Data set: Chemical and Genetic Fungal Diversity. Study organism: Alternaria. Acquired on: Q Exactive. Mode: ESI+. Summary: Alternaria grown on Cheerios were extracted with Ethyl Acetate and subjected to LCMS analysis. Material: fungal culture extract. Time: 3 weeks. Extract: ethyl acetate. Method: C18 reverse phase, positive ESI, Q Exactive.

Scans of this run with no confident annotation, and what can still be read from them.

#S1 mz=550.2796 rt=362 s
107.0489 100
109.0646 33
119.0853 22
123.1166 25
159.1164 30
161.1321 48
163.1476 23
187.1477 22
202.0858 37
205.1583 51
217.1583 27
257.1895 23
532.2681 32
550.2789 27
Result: Tentative composition C32H40NO7+. Another ion of the same compound would help confirm this.
Peaks: 107.0489: C7H7O+; 109.0646: C7H9O+; 119.0853: C9H11+; 123.1166: C9H15+; 159.1164: C12H15+; 161.1321: C12H17+; 163.1476: C12H19+; 187.1477: C14H19+; 202.0858: C12H12NO2+; 205.1583: C14H21O+; 217.1583: C15H21O+; 257.1895: C18H25O+; 532.2681: C32H38NO6+; 550.2789: C32H40NO7+ precursor

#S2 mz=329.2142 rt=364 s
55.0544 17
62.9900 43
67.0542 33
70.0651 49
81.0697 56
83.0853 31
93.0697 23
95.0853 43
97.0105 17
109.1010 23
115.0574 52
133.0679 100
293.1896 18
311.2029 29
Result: Losses from the precursor: H2O to 311.2029. By mass alone: 109.1010 C8H13+, 95.0853 C7H11+, 93.0697 C7H9+, 83.0853 C6H11+, 81.0697 C6H9+, 70.0651 C4H8N+, 67.0542 C5H7+, 55.0544 C4H7+.

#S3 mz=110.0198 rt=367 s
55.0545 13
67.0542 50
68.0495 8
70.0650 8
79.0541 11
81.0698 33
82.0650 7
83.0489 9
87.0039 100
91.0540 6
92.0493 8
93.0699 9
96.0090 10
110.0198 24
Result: No annotation.

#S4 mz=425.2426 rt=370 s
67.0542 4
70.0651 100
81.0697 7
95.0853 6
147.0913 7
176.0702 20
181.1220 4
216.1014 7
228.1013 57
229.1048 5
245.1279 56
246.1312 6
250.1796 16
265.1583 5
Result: C25H33N2O4+; most likely C25H32N2O4 as [M+H]+. No structure assigned.
Peaks: 67.0542: C5H7+; 70.0651: C4H8N+; 81.0697: C6H9+; 95.0853: C7H11+; 147.0913: C9H11N2+; 176.0702: C10H10NO2+; 181.1220: C11H17O2+; 216.1014: C13H14NO2+; 228.1013: C14H14NO2+; 245.1279: C14H17N2O2+; 250.1796: C15H24NO2+; 265.1583: C19H21O+

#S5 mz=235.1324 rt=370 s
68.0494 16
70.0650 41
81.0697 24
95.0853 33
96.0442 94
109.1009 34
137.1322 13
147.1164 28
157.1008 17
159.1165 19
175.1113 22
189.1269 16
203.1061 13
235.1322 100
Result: Losses from the precursor: CH4O to 203.1061, CH2O2 to 189.1269, C2H4O2 to 175.1113. By mass alone: 159.1165 C12H15+, 157.1008 C12H13+, 147.1164 C11H15+, 137.1322 C10H17+, 109.1009 C8H13+, 95.0853 C7H11+, 81.0697 C6H9+, 70.0650 C4H8N+, 68.0494 C4H6N+.

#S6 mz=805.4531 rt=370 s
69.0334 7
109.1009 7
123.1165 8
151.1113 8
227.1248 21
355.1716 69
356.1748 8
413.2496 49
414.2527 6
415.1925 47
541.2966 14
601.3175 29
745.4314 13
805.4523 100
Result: Losses from the precursor: C2H4O2 to 745.4314. By mass alone: 151.1113 C10H15O+, 123.1165 C9H15+, 109.1009 C8H13+, 69.0334 C4H5O+.

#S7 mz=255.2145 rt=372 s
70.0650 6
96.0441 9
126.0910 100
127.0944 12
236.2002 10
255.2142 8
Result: No confident match or formula.

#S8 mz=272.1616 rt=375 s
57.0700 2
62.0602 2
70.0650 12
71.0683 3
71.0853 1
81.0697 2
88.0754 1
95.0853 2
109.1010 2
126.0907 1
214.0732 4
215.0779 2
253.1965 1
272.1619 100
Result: C15H23NNaO2+; most likely C15H23NO2 as [M+Na]+. No structure assigned.
Peaks: 57.0700: C4H9+; 62.0602: C2H8NO+; 70.0650: C4H8N+; 71.0853: C5H11+; 81.0697: C6H9+; 88.0754: C4H10NO+; 95.0853: C7H11+; 109.1010: C8H13+; 126.0907: C7H12NO+; 272.1619: C15H23NNaO2+ precursor

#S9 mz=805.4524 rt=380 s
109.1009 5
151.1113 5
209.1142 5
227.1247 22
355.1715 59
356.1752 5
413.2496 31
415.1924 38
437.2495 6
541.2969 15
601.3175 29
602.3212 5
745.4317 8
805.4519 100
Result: Losses from the precursor: C2H4O2 to 745.4317. By mass alone: 151.1113 C10H15O+, 109.1009 C8H13+.

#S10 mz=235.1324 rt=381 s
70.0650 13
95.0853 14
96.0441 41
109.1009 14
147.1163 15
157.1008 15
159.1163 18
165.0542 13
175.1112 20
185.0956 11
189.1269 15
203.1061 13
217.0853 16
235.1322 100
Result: Losses from the precursor: CH4O to 203.1061, CH2O2 to 189.1269, C2H4O2 to 175.1112. By mass alone: 159.1163 C12H15+, 157.1008 C12H13+, 147.1163 C11H15+, 109.1009 C8H13+, 95.0853 C7H11+, 70.0650 C4H8N+.

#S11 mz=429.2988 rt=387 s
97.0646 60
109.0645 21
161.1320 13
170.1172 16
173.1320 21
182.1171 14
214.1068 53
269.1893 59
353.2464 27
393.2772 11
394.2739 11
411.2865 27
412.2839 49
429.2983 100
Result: Losses from the precursor: 2 H2O to 393.2772. By mass alone: 173.1320 C13H17+, 170.1172 C9H16NO2+, 161.1320 C12H17+, 109.0645 C7H9O+, 97.0646 C6H9O+.

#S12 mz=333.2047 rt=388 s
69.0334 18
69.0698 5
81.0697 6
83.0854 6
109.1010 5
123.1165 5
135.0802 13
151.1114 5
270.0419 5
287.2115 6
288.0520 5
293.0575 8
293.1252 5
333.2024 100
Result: By mass alone: 151.1114 C10H15O+, 135.0802 C9H11O+, 123.1165 C9H15+, 109.1010 C8H13+, 83.0854 C6H11+, 81.0697 C6H9+, 69.0698 C5H9+, 69.0334 C4H5O+.

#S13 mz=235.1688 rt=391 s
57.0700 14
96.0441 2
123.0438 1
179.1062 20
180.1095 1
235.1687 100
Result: Likely 3,5-Ditert-butyl-4-hydroxybenzaldehyde, CC(C)(C)c1cc(C=O)cc(C(C)(C)C)c1O (C15H22O2, [M+H]+).
Peaks: 57.0700: C4H9+; 123.0438: C7H7O2+; 179.1062: C11H15O2+; 235.1687: C15H23O2+ precursor
Chance of each structure for C15H22O2 [M+H]+: 88% 3,5-Ditert-butyl-4-hydroxybenzaldehyde, CC(C)(C)c1cc(C=O)cc(C(C)(C)C)c1O; 6% 3,5-Di-tert-butylsalicylaldehyde, CC(C)(C)c1cc(C=O)c(O)c(C(C)(C)C)c1; 6% other

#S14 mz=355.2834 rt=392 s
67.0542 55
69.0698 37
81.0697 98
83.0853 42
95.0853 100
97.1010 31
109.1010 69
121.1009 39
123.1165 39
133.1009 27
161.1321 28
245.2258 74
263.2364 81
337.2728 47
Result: C21H39O4+; most likely C21H38O4 as [M+H]+. No structure assigned.
Peaks: 67.0542: C5H7+; 69.0698: C5H9+; 81.0697: C6H9+; 83.0853: C6H11+; 95.0853: C7H11+; 97.1010: C7H13+; 109.1010: C8H13+; 121.1009: C9H13+; 123.1165: C9H15+; 133.1009: C10H13+; 161.1321: C12H17+; 245.2258: C18H29+; 263.2364: C18H31O+; 337.2728: C21H37O3+

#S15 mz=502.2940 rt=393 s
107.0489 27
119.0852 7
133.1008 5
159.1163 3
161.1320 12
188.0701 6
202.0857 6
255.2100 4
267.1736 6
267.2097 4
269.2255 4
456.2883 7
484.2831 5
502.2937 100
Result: C32H40NO4+; most likely C32H39NO4 as [M+H]+. No structure assigned.
Peaks: 107.0489: C7H7O+; 119.0852: C9H11+; 133.1008: C10H13+; 159.1163: C12H15+; 161.1320: C12H17+; 188.0701: C11H10NO2+; 202.0857: C12H12NO2+; 255.2100: C19H27+; 267.1736: C19H23O+; 267.2097: C20H27+; 269.2255: C20H29+; 456.2883: C31H38NO2+; 484.2831: C32H38NO3+; 502.2937: C32H40NO4+ precursor
Chance of each structure: 4% Pyrrospirone E, CC1=CC2(C)C(O)CC34CC(O)(Cc5ccc(cc5)OC5C(C2C3=O)C1C1(C)CC(C)CC(C)C51)NC4=O as [M+H-H2O]+; 3% C=CC1(C)C=C(C)C2C3C(Oc4ccc(cc4)CC4(O)C=C(C(=O)N4)C(=O)C31)C1C(C)CC(C)CC21C as [M+H]+ (in silico); 3% CC1=CC2(C)C(C)OC3=C4C(=O)NC(=O)C4Cc4ccc(cc4)OC4C(C32)C1C1(C)CC(C)CC(C)C41 as [M+H]+; 90% other

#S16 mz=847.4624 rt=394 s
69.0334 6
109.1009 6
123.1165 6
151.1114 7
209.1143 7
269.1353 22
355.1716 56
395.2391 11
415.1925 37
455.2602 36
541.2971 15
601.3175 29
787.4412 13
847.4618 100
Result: Losses from the precursor: C2H4O2 to 787.4412. By mass alone: 151.1114 C10H15O+, 123.1165 C9H15+, 109.1009 C8H13+, 69.0334 C4H5O+.

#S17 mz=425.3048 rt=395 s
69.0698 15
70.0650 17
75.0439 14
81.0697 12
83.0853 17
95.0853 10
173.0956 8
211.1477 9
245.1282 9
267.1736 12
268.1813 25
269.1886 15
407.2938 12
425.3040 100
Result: Losses from the precursor: H2O to 407.2938. By mass alone: 95.0853 C7H11+, 83.0853 C6H11+, 81.0697 C6H9+, 75.0439 C3H7O2+, 70.0650 C4H8N+, 69.0698 C5H9+.

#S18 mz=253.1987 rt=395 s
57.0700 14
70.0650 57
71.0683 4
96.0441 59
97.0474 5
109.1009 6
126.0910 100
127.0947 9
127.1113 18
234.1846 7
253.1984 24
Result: The ion is C15H26NO2+. What was isolated is the M+1 isotope of that ion.

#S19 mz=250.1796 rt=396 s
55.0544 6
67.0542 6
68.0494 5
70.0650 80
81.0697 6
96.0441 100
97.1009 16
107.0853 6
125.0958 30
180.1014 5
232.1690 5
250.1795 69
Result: [M+H]+ of C15H23NO2; best candidate, uncertain: 1-(2,3-dihydro-1H-pyrrol-1-yl)-2-methyldec-8-ene-1,3-dione, CC=CCCCCC(=O)C(C)C(=O)N1C=CCC1. Class: Organooxygen compounds.
Peaks: 55.0544: C4H7+; 67.0542: C5H7+; 68.0494: C4H6N+; 70.0650: C4H8N+; 81.0697: C6H9+; 96.0441: C5H6NO+; 97.1009: C7H13+; 107.0853: C8H11+; 125.0958: C8H13O+; 180.1014: C10H14NO2+; 232.1690: C15H22NO+; 250.1795: C15H24NO2+ precursor
Chance of each structure for C15H23NO2 [M+H]+: 51% 1-(2,3-dihydro-1H-pyrrol-1-yl)-2-methyldec-8-ene-1,3-dione, CC=CCCCCC(=O)C(C)C(=O)N1C=CCC1; 49% other

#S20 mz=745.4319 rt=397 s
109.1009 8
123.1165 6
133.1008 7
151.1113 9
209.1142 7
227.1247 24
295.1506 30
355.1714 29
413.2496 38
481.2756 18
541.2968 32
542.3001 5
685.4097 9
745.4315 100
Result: Losses from the precursor: C2H4O2 to 685.4097. By mass alone: 151.1113 C10H15O+, 133.1008 C10H13+, 123.1165 C9H15+, 109.1009 C8H13+.

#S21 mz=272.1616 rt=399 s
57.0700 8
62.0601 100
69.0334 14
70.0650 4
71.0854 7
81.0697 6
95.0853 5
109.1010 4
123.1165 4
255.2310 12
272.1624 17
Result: Tentative composition C15H23NNaO2+. This scan alone may not settle the call.
Peaks: 57.0700: C4H9+; 62.0601: C2H8NO+; 69.0334: C4H5O+; 70.0650: C4H8N+; 71.0854: C5H11+; 81.0697: C6H9+; 95.0853: C7H11+; 109.1010: C8H13+; 123.1165: C9H15+; 272.1624: C15H23NNaO2+ precursor

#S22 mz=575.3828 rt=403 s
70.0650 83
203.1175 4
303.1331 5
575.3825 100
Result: Tentative composition C36H51N2O4+.
Peaks: 70.0650: C4H8N+; 203.1175: C12H15N2O+; 303.1331: C16H19N2O4+; 575.3825: C36H51N2O4+ precursor

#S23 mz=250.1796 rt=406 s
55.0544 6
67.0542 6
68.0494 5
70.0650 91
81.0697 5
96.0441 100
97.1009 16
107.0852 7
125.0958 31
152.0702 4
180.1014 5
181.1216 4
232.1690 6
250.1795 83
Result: [M+H]+ of C15H23NO2; best candidate, uncertain: 1-(2,3-dihydro-1H-pyrrol-1-yl)-2-methyldec-8-ene-1,3-dione, CC=CCCCCC(=O)C(C)C(=O)N1C=CCC1. Class: Organooxygen compounds.
Peaks: 55.0544: C4H7+; 67.0542: C5H7+; 68.0494: C4H6N+; 70.0650: C4H8N+; 81.0697: C6H9+; 96.0441: C5H6NO+; 97.1009: C7H13+; 107.0852: C8H11+; 125.0958: C8H13O+; 152.0702: C8H10NO2+; 180.1014: C10H14NO2+; 181.1216: C11H17O2+; 232.1690: C15H22NO+; 250.1795: C15H24NO2+ precursor
Chance of each structure for C15H23NO2 [M+H]+: 51% 1-(2,3-dihydro-1H-pyrrol-1-yl)-2-methyldec-8-ene-1,3-dione, CC=CCCCCC(=O)C(C)C(=O)N1C=CCC1; 49% other

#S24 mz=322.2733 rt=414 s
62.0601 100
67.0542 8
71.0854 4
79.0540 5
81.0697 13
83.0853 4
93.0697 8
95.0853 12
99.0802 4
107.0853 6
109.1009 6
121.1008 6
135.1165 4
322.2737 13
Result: Tentatively the lipid NAE 18:3 (C20H35NO2, [M+H]+).
Peaks: 62.0601: C2H8NO+; 67.0542: C5H7+; 71.0854: C5H11+; 79.0540: C6H7+; 81.0697: C6H9+; 83.0853: C6H11+; 93.0697: C7H9+; 95.0853: C7H11+; 99.0802: C6H11O+; 107.0853: C8H11+; 109.1009: C8H13+; 121.1008: C9H13+; 135.1165: C10H15+; 322.2737: C20H36NO2+ precursor

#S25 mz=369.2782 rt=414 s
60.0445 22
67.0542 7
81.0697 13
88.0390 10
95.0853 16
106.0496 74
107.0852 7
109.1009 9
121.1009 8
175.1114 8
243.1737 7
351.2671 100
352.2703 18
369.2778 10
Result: Tentative composition C25H37O2+.
Peaks: 67.0542: C5H7+; 81.0697: C6H9+; 95.0853: C7H11+; 107.0852: C8H11+; 109.1009: C8H13+; 121.1009: C9H13+; 175.1114: C12H15O+; 243.1737: C17H23O+; 351.2671: C25H35O+; 369.2778: C25H37O2+ precursor

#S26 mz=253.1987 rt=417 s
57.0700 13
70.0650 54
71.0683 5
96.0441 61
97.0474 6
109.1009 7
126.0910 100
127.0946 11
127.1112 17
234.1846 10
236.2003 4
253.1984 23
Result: The ion is C15H26NO2+. What was isolated is the M+1 isotope of that ion.

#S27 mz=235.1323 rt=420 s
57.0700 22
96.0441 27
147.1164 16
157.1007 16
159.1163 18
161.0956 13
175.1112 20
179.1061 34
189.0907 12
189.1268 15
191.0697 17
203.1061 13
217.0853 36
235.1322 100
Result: Losses from the precursor: CH4O to 203.1061, CH2O2 to 189.1268, C2H6O to 189.0907, C2H4O2 to 175.1112. By mass alone: 159.1163 C12H15+, 157.1007 C12H13+, 147.1164 C11H15+, 57.0700 C4H9+.

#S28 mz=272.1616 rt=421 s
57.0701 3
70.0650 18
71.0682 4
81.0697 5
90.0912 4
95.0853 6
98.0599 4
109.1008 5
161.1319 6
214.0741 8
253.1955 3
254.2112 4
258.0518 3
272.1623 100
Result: C15H23NNaO2+; most likely C15H23NO2 as [M+Na]+. No structure assigned.
Peaks: 57.0701: C4H9+; 70.0650: C4H8N+; 81.0697: C6H9+; 90.0912: C4H12NO+; 95.0853: C7H11+; 98.0599: C5H8NO+; 109.1008: C8H13+; 161.1319: C12H17+; 272.1623: C15H23NNaO2+ precursor

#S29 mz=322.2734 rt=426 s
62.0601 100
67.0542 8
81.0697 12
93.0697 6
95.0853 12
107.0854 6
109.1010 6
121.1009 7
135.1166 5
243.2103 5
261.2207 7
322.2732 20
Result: Tentatively the lipid NAE 18:3 (C20H35NO2, [M+H]+).
Peaks: 62.0601: C2H8NO+; 67.0542: C5H7+; 81.0697: C6H9+; 93.0697: C7H9+; 95.0853: C7H11+; 107.0854: C8H11+; 109.1010: C8H13+; 121.1009: C9H13+; 135.1166: C10H15+; 243.2103: C18H27+; 261.2207: C18H29O+; 322.2732: C20H36NO2+ precursor
